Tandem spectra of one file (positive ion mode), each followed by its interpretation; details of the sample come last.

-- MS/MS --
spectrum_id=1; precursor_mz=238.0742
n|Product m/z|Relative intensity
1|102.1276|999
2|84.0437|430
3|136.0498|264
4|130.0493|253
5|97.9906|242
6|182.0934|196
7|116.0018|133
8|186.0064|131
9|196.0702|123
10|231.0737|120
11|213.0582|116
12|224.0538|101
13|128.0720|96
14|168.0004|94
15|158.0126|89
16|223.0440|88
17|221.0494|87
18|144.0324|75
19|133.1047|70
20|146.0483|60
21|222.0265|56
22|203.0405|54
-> Fragments with one fitting formula: 128.0720 C6H10NO2+, 102.1276 C6H16N+. Tentative formulas, best first: C8H16NO5S+ 0.48. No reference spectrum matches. tR 2.5 min.

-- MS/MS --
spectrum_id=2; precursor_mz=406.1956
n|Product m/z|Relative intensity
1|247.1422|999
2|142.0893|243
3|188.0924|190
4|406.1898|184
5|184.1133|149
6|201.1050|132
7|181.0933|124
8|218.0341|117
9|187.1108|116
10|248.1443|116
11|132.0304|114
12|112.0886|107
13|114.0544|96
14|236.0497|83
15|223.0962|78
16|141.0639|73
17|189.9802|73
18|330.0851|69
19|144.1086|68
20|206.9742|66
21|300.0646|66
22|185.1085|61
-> No confident formula. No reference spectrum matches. tR 2.7 min.

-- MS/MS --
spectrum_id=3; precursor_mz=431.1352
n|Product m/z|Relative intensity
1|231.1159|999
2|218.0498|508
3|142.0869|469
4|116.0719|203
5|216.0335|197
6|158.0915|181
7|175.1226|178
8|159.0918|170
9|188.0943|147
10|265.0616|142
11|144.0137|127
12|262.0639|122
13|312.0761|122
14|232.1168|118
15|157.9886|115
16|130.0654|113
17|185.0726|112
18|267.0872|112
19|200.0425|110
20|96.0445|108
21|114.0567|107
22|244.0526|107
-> Fragments with one fitting formula: 130.0654 C9H8N+, 116.0719 C5H10NO2+, 114.0567 C5H8NO2+. No confident formula. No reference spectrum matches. tR 3.0 min.

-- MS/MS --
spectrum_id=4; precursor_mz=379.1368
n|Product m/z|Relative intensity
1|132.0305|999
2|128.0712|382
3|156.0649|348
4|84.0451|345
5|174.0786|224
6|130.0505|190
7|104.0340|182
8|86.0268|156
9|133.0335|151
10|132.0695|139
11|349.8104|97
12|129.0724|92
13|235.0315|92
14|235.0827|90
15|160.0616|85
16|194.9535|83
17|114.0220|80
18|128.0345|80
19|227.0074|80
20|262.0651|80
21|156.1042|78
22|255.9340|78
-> Fragments with one fitting formula: 130.0505 C5H8NO3+, 128.0345 C5H6NO3+, 104.0340 C3H6NO3+, 84.0451 C4H6NO+. No confident formula. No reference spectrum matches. tR 3.0 min.

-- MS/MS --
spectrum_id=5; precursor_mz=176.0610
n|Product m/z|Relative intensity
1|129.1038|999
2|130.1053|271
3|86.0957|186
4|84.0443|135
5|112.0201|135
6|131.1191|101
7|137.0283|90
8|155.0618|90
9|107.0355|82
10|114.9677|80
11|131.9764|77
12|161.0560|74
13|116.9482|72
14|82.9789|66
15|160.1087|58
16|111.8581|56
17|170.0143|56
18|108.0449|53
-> No confident formula. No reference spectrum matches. tR 3.2 min.

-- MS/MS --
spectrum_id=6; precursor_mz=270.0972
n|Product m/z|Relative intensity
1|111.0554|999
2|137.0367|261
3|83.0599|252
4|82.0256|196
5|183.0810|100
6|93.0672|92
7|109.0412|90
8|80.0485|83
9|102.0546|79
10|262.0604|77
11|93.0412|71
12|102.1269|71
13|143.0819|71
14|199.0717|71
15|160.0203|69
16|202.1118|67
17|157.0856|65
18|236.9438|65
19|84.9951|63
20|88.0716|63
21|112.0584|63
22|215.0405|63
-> Fragments with one fitting formula: 111.0554 C5H7N2O+, 102.0546 C4H8NO2+. No confident formula. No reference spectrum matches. tR 3.2 min.

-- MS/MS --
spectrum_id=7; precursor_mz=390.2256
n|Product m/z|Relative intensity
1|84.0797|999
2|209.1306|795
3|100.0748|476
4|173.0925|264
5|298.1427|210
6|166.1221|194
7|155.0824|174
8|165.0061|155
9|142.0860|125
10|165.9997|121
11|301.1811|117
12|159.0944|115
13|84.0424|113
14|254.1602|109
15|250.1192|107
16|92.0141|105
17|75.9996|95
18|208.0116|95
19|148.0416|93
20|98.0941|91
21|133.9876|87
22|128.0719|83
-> Fragments with one fitting formula: 128.0719 C6H10NO2+. No confident formula. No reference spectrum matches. tR 3.3 min.

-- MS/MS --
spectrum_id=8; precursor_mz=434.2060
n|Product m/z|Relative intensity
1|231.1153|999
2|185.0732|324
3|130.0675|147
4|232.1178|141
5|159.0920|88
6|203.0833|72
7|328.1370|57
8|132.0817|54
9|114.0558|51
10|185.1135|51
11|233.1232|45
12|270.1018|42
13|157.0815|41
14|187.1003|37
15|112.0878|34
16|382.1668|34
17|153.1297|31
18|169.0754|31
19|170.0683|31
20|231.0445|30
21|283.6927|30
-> Fragments with one fitting formula: 132.0817 C9H10N+, 114.0558 C5H8NO2+. No confident formula. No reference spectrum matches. tR 3.3 min.

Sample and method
Acquired on: maXis
Study design: Synthetic mixtures of conjugated bile acids were made by coupling bile acids with amino acids and analysed by LC-MS/MS to build reference spectra. These standards support reverse metabolomics searches of public data. There are no biological groups to compare.
Material: synthetic conjugated bile acid mixture (bile acids CA, CDCA, DCA, HDCA, UDCA, muricholic acids with amino acids)
Run type: standard
Method: maXis Q-ToF LC-MS/MS
Title: Synthetic Conjugated Bile Acid Mixtures qtof
Tags: bile acids, synthesis, standards
